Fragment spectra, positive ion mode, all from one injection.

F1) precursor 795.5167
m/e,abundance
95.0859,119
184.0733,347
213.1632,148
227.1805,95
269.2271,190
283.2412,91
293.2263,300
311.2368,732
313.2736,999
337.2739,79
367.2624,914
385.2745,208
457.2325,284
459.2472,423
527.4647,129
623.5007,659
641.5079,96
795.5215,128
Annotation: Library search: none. No formula scored well. Small ions: 95.0859 C7H11+. Retention 2602 s.

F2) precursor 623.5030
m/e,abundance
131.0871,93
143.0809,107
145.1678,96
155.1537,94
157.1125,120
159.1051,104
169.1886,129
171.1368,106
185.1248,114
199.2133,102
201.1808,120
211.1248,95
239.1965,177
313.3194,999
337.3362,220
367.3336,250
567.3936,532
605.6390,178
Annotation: Ion formula C41H67O4+; adduct and structure open. This scan alone may not settle the call. Much of the strong signal is not assigned to this ion. Retention 2560 s.

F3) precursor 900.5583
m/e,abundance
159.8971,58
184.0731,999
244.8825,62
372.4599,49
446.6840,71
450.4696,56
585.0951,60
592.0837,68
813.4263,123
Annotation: Best ion formula, uncertain: C47H83NO13P+. Retention 2559 s.
Assigned peaks: 184.0731 C5H15NO4P+; 450.4696 C30H60NO+

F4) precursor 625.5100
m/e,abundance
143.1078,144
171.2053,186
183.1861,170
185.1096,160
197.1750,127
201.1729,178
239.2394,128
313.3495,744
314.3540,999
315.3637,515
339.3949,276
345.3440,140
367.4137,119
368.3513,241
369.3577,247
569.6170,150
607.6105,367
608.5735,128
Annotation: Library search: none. No formula scored well. Small ions: 143.1078 C8H15O2+. Retention 2604 s.

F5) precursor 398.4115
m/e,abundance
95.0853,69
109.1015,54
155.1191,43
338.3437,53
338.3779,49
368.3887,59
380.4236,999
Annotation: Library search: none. No formula scored well. Small ions: 109.1015 C8H13+, 95.0853 C7H11+. Retention 2612 s.

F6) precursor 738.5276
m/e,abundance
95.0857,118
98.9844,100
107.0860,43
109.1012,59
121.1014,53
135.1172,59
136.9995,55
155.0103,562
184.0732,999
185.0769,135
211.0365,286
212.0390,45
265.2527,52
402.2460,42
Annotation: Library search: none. No formula scored well. Small ions: 135.1172 C10H15+, 121.1014 C9H13+, 109.1012 C8H13+, 95.0857 C7H11+. Retention 2583 s.

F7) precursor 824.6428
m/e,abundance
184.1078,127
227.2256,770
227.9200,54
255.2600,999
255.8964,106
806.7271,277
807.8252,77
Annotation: Ion formula C44H90NO12+; adduct and structure open. This scan alone may not settle the call. Much of the strong signal is not assigned to this ion. Retention 2599 s.

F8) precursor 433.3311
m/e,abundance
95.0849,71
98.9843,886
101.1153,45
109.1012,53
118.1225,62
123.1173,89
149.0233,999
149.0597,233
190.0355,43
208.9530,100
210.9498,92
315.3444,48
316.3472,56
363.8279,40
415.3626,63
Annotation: Best ion formula, uncertain: C27H45O4+. Retention 2558 s.
Possible structures for C27H44O4 [M+H]+ (probability): 0.16 2-O-decyl 1-O-nonyl benzene-1,2-dicarboxylate, CCCCCCCCCCOC(=O)c1ccccc1C(=O)OCCCCCCCCC; 0.84 something else
Assigned peaks: 95.0849 C7H11+; 109.1012 C8H13+; 123.1173 C9H15+; 149.0233 C8H5O3+; 149.0597 C9H9O2+

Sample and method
Source: Mus musculus; MERS coronavirus
Mass spectrometer: LTQ Orbitrap Velos
Strain: C57BL/6J-hDPP4
Treatment: icMERS-CoV MA1 infection, 5x10^6 pfu
Dose: 5x10^6 pfu
Time: day 7
Method: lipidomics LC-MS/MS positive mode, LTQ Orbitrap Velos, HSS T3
Material: lung
Title: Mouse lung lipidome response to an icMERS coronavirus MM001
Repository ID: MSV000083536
